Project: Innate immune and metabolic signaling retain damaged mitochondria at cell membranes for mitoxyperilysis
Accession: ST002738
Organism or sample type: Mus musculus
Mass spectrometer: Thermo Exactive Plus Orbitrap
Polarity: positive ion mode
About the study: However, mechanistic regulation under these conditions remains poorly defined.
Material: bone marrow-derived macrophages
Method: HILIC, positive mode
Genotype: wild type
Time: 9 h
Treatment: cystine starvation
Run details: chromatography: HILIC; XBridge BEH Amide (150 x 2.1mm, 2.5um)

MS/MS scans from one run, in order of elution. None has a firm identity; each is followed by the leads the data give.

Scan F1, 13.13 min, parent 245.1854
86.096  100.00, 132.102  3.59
[M+H]+ of C12H24N2O3; a weak lead is H-Leu-Ile-OH, CCC(C)C(NC(=O)C(N)CC(C)C)C(=O)O or something close to it. Likely class: Carboxylic acids and derivatives.
Chance of each structure for C12H24N2O3 [M+H]+: Isoleucylisoleucine, CCC(C)C(N)C(=O)NC(C(=O)O)C(C)CC: 0.06; Leucylleucine, CC(C)CC(N)C(=O)NC(CC(C)C)C(=O)O: 0.05; H-Leu-Ile-OH, CCC(C)C(NC(=O)C(N)CC(C)C)C(=O)O: 0.05; H-Ile-Leu-OH, CCC(C)C(N)C(=O)NC(CC(C)C)C(=O)O: 0.04; not listed: 0.80

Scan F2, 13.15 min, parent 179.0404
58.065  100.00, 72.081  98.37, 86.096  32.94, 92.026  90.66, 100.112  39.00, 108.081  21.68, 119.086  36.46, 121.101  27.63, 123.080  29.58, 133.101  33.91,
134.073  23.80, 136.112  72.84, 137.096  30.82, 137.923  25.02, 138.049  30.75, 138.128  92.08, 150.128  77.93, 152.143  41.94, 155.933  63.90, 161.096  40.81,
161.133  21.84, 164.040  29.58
Formula: undetermined. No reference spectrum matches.

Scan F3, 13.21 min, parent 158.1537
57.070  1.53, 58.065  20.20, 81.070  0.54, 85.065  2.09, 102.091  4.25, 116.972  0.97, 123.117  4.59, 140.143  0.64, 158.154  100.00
Mass differences fit H2O + NH3 to 123.117, C4H8 to 102.091. Fragments: 123.117 C9H15+, 58.065 C3H8N+. [M+H]+ of C9H19NO, probably 2,2,6,6-Tetramethyl-4-piperidinol, CC1(C)CC(O)CC(C)(C)N1.
Chance of each structure for C9H19NO [M+H]+: 2,2,6,6-Tetramethyl-4-piperidinol, CC1(C)CC(O)CC(C)(C)N1: 0.77; not listed: 0.23

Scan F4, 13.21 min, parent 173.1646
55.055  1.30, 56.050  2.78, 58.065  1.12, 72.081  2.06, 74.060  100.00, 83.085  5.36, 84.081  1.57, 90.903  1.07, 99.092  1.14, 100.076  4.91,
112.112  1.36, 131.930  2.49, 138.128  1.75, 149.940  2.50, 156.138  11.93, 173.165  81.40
Mass differences fit NH3 to 156.138. Main product ions: 156.138 C9H18NO+, 100.076 C5H10NO+, 83.085 C6H11+, 74.060 C3H8NO+. [M+H]+ of C9H20N2O; best candidate, uncertain: 1-hydroxy-2,2,6,6-tetramethylpiperidin-4-amine, CC1(C)CC(N)CC(C)(C)N1O.
Chance of each structure for C9H20N2O [M+H]+: 1-hydroxy-2,2,6,6-tetramethylpiperidin-4-amine, CC1(C)CC(N)CC(C)(C)N1O: 0.53; not listed: 0.47

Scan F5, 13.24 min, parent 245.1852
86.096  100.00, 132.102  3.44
[M+H]+ of C12H24N2O3; a weak lead is H-Leu-Ile-OH, CCC(C)C(NC(=O)C(N)CC(C)C)C(=O)O or something close to it. Likely class: Carboxylic acids and derivatives.
Chance of each structure for C12H24N2O3 [M+H]+: Isoleucylisoleucine, CCC(C)C(N)C(=O)NC(C(=O)O)C(C)CC: 0.06; Leucylleucine, CC(C)CC(N)C(=O)NC(CC(C)C)C(=O)O: 0.05; H-Leu-Ile-OH, CCC(C)C(NC(=O)C(N)CC(C)C)C(=O)O: 0.05; H-Ile-Leu-OH, CCC(C)C(N)C(=O)NC(CC(C)C)C(=O)O: 0.04; not listed: 0.80

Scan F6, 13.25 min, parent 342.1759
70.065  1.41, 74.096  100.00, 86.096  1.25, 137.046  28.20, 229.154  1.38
Candidate ion formulas, none certain: C14H24N5O5+ 0.81. If right, neutral C14H23N5O5, [M+H]+. Under C14H24N5O5+: fragments: 137.046 C5H5N4O+, 74.096 C4H12N+. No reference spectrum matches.

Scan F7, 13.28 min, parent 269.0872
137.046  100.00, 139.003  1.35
Mass differences fit C5H8O4 to 137.046. [M+H]+ of C10H12N4O5, probably Inosine, O=c1nc[nH]c2c1ncn2C1OC(CO)C(O)C1O.
Chance of each structure for C10H12N4O5 [M+H]+: Inosine, O=c1nc[nH]c2c1ncn2C1OC(CO)C(O)C1O: 0.74; Allopurinol riboside, OCC1OC(n2ncc3c(O)ncnc32)C(O)C1O: 0.10; not listed: 0.16

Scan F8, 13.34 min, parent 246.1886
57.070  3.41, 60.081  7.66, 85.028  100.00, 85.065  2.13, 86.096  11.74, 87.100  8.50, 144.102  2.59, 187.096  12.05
Likely formula C12H24N2O3 ([M+H]+, ion C12H25N2O3+). What was isolated is the M+1 isotope of that ion. The spectrum may be mixed.

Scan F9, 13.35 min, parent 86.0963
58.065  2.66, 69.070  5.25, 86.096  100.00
Mass differences fit NH3 to 69.070, C2H4 to 58.065. Assigned ions: 69.070 C5H9+, 58.065 C3H8N+. Likely formula C5H11N ([M+H]+, ion C5H12N+).
Chance of each structure for C5H11N [M+H]+: Piperidine, C1CCNCC1: 0.36; not listed: 0.64

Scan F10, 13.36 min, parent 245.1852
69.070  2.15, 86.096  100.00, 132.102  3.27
[M+H]+ of C12H24N2O3; a weak lead is H-Leu-Ile-OH, CCC(C)C(NC(=O)C(N)CC(C)C)C(=O)O or something close to it.
Chance of each structure for C12H24N2O3 [M+H]+: Isoleucylisoleucine, CCC(C)C(N)C(=O)NC(C(=O)O)C(C)CC: 0.06; Leucylleucine, CC(C)CC(N)C(=O)NC(CC(C)C)C(=O)O: 0.05; H-Leu-Ile-OH, CCC(C)C(NC(=O)C(N)CC(C)C)C(=O)O: 0.05; H-Ile-Leu-OH, CCC(C)C(N)C(=O)NC(CC(C)C)C(=O)O: 0.04; not listed: 0.80

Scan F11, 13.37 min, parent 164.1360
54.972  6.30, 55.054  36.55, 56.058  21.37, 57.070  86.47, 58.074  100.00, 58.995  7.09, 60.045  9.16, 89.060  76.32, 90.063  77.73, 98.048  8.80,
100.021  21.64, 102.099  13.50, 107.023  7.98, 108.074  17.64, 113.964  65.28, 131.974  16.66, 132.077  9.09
Mass differences fit C4H8 to 108.074. Formula: undetermined. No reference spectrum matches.

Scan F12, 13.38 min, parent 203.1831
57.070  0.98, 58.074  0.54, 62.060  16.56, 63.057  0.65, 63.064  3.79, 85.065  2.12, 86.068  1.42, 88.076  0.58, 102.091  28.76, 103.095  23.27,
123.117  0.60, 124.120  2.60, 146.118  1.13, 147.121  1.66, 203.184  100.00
The ion is C11H24NO2+. What was isolated is the M+1 isotope of that ion.

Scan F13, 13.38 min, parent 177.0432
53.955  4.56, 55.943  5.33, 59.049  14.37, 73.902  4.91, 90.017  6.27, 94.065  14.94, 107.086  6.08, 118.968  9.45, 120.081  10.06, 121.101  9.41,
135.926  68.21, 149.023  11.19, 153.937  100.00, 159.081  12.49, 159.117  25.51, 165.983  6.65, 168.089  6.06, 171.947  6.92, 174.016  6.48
Low-mass fragments fit 94.065 C6H8N+, 59.049 C3H7O+. Formula: undetermined. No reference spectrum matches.

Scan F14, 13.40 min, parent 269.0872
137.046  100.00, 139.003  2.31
Mass differences fit C5H8O4 to 137.046. [M+H]+ of C10H12N4O5, probably Inosine, O=c1nc[nH]c2c1ncn2C1OC(CO)C(O)C1O. Likely class: Purine nucleosides.
Chance of each structure for C10H12N4O5 [M+H]+: Inosine, O=c1nc[nH]c2c1ncn2C1OC(CO)C(O)C1O: 0.74; Allopurinol riboside, OCC1OC(n2ncc3c(O)ncnc32)C(O)C1O: 0.10; not listed: 0.16

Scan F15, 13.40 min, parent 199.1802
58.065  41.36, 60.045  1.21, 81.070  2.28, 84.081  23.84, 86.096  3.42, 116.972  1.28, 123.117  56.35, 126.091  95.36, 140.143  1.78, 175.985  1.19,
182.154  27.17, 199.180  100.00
Mass differences fit NH3 to 182.154. Fragments: 126.091 C7H12NO+, 123.117 C9H15+. [M+H]+ of C11H22N2O, probably N-(2,2,6,6-tetramethylpiperidin-4-yl)acetamide, CC(=O)NC1CC(C)(C)NC(C)(C)C1.
Chance of each structure for C11H22N2O [M+H]+: N-(2,2,6,6-tetramethylpiperidin-4-yl)acetamide, CC(=O)NC1CC(C)(C)NC(C)(C)C1: 0.75; not listed: 0.25
